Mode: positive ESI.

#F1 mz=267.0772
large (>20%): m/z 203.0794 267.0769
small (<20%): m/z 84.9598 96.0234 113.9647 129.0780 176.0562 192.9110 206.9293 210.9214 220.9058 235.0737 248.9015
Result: Ion formula probably C10H16N2NaO3S+. RT = 2.8 min.
Peak formulas, by exact mass: 267.0769 = C10H16N2NaO3S+ (precursor) | 203.0794 = C9H12N2NaO2+ | 113.9647 = C3NO2S+
Candidates for C10H16N2O3S [M+Na]+, with the chance of each: Cyclo(L-Pro-OMet), C[S+]([O-])CCC1NC(=O)C2CCCN2C1=O 0.43 | not listed 0.57

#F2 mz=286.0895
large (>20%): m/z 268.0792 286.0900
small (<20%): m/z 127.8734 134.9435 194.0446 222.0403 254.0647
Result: Ion formula probably C10H17NNaO7+. RT = 2.8 min.
Peak formulas, by exact mass: 286.0900 = C10H17NNaO7+ (precursor) | 268.0792 = C10H15NNaO6+ | 254.0647 = C9H13NNaO6+ | 194.0446 = C9H8NO4+

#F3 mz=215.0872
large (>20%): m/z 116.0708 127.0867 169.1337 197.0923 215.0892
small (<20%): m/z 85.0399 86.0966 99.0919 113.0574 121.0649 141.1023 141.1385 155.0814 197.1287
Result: Unknown. RT = 2.5 min

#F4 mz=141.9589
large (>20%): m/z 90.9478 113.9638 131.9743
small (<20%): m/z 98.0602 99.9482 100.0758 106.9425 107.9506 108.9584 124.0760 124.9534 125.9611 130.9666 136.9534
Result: Reads as inorganic or metal-containing ion. RT = 2.5 min

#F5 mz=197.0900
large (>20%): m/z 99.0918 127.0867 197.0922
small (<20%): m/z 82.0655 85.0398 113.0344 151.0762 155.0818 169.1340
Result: Ion C9H13N2O3+, likely [M+H]+ of C9H12N2O3; structure open. RT = 2.7 min.
Peak formulas, by exact mass: 197.0922 = C9H13N2O3+ (precursor) | 155.0818 = C7H11N2O2+ | 127.0867 = C6H11N2O+ | 113.0344 = C4H5N2O2+ | 99.0918 = C5H11N2+ | 85.0398 = C3H5N2O+ | 82.0655 = C5H8N+

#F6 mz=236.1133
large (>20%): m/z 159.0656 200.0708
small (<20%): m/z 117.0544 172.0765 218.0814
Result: [M+NH4]+ of C9H14O6; probably triacetin, CC(=O)OCC(COC(C)=O)OC(C)=O or a near isomer. RT = 3.0 min.
Peak formulas, by exact mass: 159.0656 = C7H11O4+
Candidates for C9H14O6 [M+NH4]+, with the chance of each: triacetin, CC(=O)OCC(COC(C)=O)OC(C)=O 0.45 | not listed 0.55

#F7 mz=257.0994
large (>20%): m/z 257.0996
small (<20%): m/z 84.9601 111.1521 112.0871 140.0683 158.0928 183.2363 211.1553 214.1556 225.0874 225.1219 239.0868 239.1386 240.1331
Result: Ion formula probably C10H18NaO6+. This ion alone may not settle the call. RT = 3.1 min

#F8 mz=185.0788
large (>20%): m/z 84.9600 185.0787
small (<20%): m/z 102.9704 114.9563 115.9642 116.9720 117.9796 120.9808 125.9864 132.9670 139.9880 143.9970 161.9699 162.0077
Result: Reads as inorganic or metal-containing ion. RT = 3.1 min

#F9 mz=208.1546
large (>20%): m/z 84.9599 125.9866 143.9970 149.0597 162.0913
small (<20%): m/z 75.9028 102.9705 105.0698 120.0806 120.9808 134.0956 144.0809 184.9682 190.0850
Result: Ion formula probably C9H22NO4+. The call may need more than this one scan. Much of the strong signal is not assigned to this ion. RT = 3.1 min

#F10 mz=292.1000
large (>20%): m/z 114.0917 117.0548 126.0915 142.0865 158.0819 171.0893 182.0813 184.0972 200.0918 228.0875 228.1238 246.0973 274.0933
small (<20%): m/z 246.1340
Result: By mass alone: 117.0548 C5H9O3+. RT = 2.7 min

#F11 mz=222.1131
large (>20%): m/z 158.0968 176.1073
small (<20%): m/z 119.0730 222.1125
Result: [M+H]+ of C12H15NO3; best candidate, uncertain: 2-(2-oxopropylamino)-3-phenylpropanoic acid, CC(=O)CNC(Cc1ccccc1)C(=O)O. RT = 2.6 min.
Peak formulas, by exact mass: 222.1125 = C12H16NO3+ (precursor) | 176.1073 = C11H14NO+ | 158.0968 = C11H12N+
Candidates for C12H15NO3 [M+H]+, with the chance of each: 2-(2-oxopropylamino)-3-phenylpropanoic acid, CC(=O)CNC(Cc1ccccc1)C(=O)O 0.55 | not listed 0.45

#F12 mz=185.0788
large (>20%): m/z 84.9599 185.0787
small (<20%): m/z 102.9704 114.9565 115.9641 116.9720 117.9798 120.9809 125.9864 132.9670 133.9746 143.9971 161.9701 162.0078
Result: Reads as inorganic or metal-containing ion. RT = 2.6 min

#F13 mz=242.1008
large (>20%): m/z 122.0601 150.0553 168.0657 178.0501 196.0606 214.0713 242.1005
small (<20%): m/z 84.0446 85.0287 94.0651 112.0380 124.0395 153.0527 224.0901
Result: Ion formula probably C9H17NNaO5+. RT = 3.0 min

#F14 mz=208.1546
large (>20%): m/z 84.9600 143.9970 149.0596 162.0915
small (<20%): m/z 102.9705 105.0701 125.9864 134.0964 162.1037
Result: Ion formula probably C9H22NO4+. The call may need more than this one scan. Much of the strong signal is not assigned to this ion. RT = 2.6 min

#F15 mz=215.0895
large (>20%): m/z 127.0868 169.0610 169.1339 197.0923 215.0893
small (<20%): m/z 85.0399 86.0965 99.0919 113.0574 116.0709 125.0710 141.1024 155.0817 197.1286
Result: By mass alone: 99.0919 C5H11N2+, 85.0399 C3H5N2O+. RT = 2.7 min

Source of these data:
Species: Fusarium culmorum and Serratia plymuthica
Acquired on: Q-Exactive
Preparation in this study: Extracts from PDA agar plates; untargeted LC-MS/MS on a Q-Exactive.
Treatment: co-culture interaction zone
Medium: PDA agar
Project: Fusarium - Serratia Interaction
Tags: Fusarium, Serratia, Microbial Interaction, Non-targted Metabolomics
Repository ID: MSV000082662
